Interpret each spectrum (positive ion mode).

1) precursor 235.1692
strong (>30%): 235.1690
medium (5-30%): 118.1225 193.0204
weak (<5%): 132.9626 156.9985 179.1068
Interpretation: Neutral losses: C4H8 to 179.1068. tR 86.8 min.

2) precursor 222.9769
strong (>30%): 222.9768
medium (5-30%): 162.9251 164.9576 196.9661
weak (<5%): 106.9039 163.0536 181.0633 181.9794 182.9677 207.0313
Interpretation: Likely inorganic or metal-containing ion. Estimated probability 0.80. tR 86.4 min.

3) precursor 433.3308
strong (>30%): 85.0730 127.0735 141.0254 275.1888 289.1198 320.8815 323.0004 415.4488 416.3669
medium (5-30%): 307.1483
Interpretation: Best ion formula, uncertain: C27H45O4+. This scan alone may not settle the call. Some main peaks are unassigned, so the spectrum may be mixed. tR 86.4 min.

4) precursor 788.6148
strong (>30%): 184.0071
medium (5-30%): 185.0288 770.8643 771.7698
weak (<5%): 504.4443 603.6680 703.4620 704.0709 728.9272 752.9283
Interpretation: Best ion formula, uncertain: C44H87NO8P+. Estimated probability 0.53. tR 87.1 min.

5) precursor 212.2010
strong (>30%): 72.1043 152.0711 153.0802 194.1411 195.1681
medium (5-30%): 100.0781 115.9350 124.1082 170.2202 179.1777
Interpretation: Best ion formula, uncertain: C13H26NO+. Some main peaks are unassigned, so the spectrum may be mixed. tR 86.2 min.

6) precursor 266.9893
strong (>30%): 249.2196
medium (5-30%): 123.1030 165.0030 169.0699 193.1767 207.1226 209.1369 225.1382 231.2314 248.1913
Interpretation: Likely inorganic or metal-containing ion. This scan alone may not settle the call. Estimated probability 0.78. tR 87.2 min.

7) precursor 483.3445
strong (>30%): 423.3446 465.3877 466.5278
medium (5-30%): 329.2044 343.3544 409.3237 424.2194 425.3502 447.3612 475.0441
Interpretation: Best ion formula, uncertain: C29H48NaO4+. This ion alone may not settle the call. tR 86.5 min.

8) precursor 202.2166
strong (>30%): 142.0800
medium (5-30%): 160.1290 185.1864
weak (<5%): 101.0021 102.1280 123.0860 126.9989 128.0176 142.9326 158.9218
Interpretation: Best ion formula, uncertain: C12H28NO+. This scan alone may not settle the call. Some main peaks are unassigned, so the spectrum may be mixed. tR 86.4 min.

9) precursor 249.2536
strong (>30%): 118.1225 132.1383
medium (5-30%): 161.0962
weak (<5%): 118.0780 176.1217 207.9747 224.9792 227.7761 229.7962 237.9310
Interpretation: By mass alone: 132.1383 C7H18NO+, 118.1225 C6H16NO+. tR 86.9 min.

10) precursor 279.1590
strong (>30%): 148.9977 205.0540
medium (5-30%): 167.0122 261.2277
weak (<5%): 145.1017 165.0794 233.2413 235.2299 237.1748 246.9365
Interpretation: Ion formula C16H23O4+; adduct and structure open. This scan alone may not settle the call. Some main peaks are unassigned, so the spectrum may be mixed. tR 86.5 min.

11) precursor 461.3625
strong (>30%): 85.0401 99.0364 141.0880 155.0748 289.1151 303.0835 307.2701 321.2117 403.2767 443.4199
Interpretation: Ion formula C29H49O4+; adduct and structure open. This scan alone may not settle the call. Some main peaks are unassigned, so the spectrum may be mixed. tR 87.1 min.

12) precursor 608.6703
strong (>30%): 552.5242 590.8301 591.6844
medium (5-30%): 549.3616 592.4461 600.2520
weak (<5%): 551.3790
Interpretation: Best ion formula, uncertain: C41H86NO+. tR 87.0 min.

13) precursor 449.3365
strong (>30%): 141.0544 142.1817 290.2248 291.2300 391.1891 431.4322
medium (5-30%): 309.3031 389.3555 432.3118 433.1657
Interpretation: Best ion formula, uncertain: C26H45N2O4+. tR 87.1 min.

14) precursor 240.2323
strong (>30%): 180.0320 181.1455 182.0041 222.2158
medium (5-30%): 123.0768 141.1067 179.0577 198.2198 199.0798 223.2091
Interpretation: Best ion formula, uncertain: C15H30NO+. Some main peaks are unassigned, so the spectrum may be mixed. tR 87.1 min.

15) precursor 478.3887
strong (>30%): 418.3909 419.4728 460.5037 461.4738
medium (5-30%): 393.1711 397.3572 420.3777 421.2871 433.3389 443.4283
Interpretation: Best ion formula, uncertain: C29H52NO4+. Some main peaks are unassigned, so the spectrum may be mixed. tR 86.3 min.

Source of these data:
Source: Homo sapiens
Instrument: LTQ Orbitrap Velos
Study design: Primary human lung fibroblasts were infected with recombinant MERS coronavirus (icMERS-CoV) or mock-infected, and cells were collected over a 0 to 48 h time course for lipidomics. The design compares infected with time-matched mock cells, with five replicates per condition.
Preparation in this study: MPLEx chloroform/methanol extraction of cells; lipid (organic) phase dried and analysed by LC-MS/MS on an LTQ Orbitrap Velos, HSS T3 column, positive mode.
Run details: time: 24 h; method: lipidomics LC-MS/MS, positive mode, HSS T3, LTQ Orbitrap Velos; material: primary lung fibroblasts; treatment: mock infection (no virus)
Study: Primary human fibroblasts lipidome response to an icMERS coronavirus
